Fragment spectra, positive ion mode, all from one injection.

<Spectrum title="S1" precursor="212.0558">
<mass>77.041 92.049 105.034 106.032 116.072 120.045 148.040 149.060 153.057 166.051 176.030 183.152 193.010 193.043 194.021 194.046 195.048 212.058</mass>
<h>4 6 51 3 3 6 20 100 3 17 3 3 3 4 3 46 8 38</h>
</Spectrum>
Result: Ion formula probably C9H10NO5+. This scan alone may not settle the call. Retention time: 127 s.

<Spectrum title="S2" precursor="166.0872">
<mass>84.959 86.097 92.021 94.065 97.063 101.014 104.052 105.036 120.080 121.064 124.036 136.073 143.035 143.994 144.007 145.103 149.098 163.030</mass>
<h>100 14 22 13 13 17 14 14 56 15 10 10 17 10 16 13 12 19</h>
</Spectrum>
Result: Ion formula probably C9H12NO2+. This scan alone may not settle the call. Some main peaks are unassigned, so the spectrum may be mixed. Retention time: 143 s.

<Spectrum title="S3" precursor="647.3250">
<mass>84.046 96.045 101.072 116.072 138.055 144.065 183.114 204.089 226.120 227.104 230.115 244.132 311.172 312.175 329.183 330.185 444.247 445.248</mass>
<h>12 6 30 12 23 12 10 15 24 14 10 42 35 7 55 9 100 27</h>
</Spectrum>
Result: Small ions: 144.065 C6H10NO3+, 138.055 C7H8NO2+, 101.072 C4H9N2O+, 96.045 C5H6NO+. Formula: undetermined. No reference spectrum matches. Retention time: 153 s.

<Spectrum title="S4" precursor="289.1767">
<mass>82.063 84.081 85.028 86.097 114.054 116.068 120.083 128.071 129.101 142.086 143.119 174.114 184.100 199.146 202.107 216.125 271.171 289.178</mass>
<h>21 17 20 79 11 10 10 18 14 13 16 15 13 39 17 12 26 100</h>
<ann>"" "C5H10N+" "C4H5O2+" "C5H12N+" "C5H8NO2+" "" "" "C6H10NO2+" "" "C7H12NO2+" "C7H15N2O+" "C11H14N2+•" "C12H12N2+•" "" "C9H16NO4+" "C13H16N2O+•" "" "precursor"</ann>
</Spectrum>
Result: C13H25N2O5+; most likely C13H24N2O5 as [M+H]+. No structure assigned. Retention time: 157 s.

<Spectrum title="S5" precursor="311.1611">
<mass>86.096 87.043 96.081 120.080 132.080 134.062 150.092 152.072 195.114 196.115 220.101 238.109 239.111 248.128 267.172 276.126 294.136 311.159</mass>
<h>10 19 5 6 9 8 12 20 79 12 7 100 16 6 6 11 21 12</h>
<ann>"C5H12N+" "" "C6H10N+" "C8H10N+" "" "" "C9H12NO+" "" "C10H15N2O2+" "" "" "C12H16NO4+" "" "C14H18NO3+" "C14H23N2O3+" "" "" "precursor"</ann>
</Spectrum>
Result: Ion formula probably C15H23N2O5+. This ion alone may not settle the call. Retention time: 159 s.

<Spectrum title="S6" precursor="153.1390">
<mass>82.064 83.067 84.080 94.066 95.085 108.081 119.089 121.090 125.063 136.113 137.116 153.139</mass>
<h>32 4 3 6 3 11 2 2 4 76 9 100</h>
<ann>"C5H8N+" "" "" "C6H8N+" "C7H11+" "C7H10N+" "" "" "" "C9H14N+" "" "precursor"</ann>
</Spectrum>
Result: The ion is C9H17N2+. This scan alone may not settle the call. Retention time: 164 s.

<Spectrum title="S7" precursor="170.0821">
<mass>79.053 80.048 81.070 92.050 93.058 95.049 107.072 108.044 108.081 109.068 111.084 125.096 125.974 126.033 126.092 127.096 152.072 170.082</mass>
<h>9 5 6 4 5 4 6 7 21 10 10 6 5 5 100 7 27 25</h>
<ann>"" "" "C6H9+" "C6H6N+" "" "C6H7O+" "" "C6H6NO+" "C7H10N+" "" "" "" "" "" "C7H12NO+" "" "" "precursor"</ann>
</Spectrum>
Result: C8H12NO3+; most likely C8H11NO3 as [M+H]+. No structure assigned. Retention time: 171 s.

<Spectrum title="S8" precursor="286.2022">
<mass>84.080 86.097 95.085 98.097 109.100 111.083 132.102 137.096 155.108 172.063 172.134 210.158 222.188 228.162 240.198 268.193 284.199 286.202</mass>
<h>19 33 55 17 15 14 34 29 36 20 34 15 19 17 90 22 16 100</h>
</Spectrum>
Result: The ion is C15H28NO4+. Retention time: 174 s.

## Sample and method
Organism: Homo sapiens
MS platform: maXis
Material: stool
Clinical group: rotavirus vaccine non-responder
Extract: ethanol extraction
Recent antibiotic use: <1 week
Data set: CMI - UVA Fecal Metabolomics 10.11.2018
Accession: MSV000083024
